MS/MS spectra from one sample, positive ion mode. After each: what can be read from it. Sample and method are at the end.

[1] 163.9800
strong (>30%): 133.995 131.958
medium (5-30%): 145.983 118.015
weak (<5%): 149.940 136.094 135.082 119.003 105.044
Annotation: Likely inorganic or metal-containing ion. A better scan would help confirm this. Confidence 0.78. It comes off at 1.1 min.

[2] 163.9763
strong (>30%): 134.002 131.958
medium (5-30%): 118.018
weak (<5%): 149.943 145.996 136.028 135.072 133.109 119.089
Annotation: Likely inorganic or metal-containing ion. A better scan would help confirm this. Confidence 0.78. It comes off at 0.2 min.

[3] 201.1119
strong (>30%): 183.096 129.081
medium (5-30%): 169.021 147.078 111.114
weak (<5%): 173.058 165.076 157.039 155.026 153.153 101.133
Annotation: Ion formula probably C10H17O4+. A better scan would help confirm this. Some main peaks are unassigned, so the spectrum may be mixed. It comes off at 0.9 min.

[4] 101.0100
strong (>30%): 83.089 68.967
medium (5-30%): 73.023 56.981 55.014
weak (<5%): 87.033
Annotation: Likely inorganic or metal-containing ion. A better scan would help confirm this. Confidence 0.78. It comes off at 1.5 min.

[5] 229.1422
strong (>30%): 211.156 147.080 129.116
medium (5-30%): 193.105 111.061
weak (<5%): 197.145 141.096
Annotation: Ion formula probably C12H21O4+. A better scan would help confirm this. Some main peaks are unassigned, so the spectrum may be mixed. It comes off at 0.1 min.

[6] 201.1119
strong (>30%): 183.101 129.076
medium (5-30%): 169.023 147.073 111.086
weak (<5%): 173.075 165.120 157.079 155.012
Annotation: Ion formula probably C10H17O4+. A better scan would help confirm this. Some main peaks are unassigned, so the spectrum may be mixed. It comes off at 1.3 min.

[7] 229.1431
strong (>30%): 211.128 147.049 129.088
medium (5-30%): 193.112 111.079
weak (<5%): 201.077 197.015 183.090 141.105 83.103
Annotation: Composition C12H21O4+; not identified further. A better scan would help confirm this. Some main peaks are unassigned, so the spectrum may be mixed. It comes off at 1.5 min.

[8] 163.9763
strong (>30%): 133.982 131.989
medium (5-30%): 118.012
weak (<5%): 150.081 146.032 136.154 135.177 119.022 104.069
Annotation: Likely inorganic or metal-containing ion. A better scan would help confirm this. Confidence 0.69. It comes off at 1.0 min.

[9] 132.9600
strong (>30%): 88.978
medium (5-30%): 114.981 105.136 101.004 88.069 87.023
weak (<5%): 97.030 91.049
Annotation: Likely inorganic or metal-containing ion. A better scan would help confirm this. Confidence 0.78. It comes off at 0.3 min.

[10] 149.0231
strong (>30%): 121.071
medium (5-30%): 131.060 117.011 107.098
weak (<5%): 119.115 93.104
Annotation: Ion formula probably C8H5O3+. A better scan would help confirm this. Some main peaks are unassigned, so the spectrum may be mixed. It comes off at 0.4 min.

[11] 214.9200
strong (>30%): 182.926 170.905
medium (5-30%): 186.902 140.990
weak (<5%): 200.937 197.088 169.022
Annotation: Likely inorganic or metal-containing ion. A better scan would help confirm this. Confidence 0.78. It comes off at 1.6 min.

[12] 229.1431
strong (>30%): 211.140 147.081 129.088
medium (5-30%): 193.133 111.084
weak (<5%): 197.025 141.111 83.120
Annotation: Ion C12H21O4+, likely [M+H]+ of C12H20O4; structure open. Some main peaks are unassigned, so the spectrum may be mixed. It comes off at 0.9 min.

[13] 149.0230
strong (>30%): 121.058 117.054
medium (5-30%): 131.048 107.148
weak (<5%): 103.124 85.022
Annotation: Ion formula probably C8H5O3+. A better scan would help confirm this. Some main peaks are unassigned, so the spectrum may be mixed. It comes off at 1.5 min.

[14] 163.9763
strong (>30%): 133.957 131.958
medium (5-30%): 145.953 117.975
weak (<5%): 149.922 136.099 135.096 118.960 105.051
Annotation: Likely inorganic or metal-containing ion. Confidence 0.65. It comes off at 1.4 min.

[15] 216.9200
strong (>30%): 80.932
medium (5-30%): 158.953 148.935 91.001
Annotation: Likely inorganic or metal-containing ion. A better scan would help confirm this. Confidence 0.78. It comes off at 1.8 min.

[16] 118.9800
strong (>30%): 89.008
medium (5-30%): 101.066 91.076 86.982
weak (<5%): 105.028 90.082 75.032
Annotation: Likely inorganic or metal-containing ion. A better scan would help confirm this. Confidence 0.78. It comes off at 0.7 min.

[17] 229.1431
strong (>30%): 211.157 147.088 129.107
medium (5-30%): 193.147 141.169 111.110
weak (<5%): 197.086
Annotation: Ion formula probably C12H21O4+. A better scan would help confirm this. Some main peaks are unassigned, so the spectrum may be mixed. It comes off at 0.6 min.

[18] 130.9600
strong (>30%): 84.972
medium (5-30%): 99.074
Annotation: Likely inorganic or metal-containing ion. A better scan would help confirm this. Confidence 0.78. It comes off at 1.7 min.

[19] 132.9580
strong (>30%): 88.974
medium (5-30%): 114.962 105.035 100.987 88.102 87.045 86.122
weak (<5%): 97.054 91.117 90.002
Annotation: Likely inorganic or metal-containing ion. A better scan would help confirm this. Confidence 0.72. It comes off at 0.7 min.

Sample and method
Organism: Homo sapiens
Acquired on: LTQ Orbitrap Velos (Thermo Scientific)
Study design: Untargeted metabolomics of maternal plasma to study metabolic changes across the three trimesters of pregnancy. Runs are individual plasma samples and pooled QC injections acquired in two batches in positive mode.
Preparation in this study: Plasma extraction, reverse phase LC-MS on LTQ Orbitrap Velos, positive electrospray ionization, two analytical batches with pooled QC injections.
Material: maternal plasma
Project: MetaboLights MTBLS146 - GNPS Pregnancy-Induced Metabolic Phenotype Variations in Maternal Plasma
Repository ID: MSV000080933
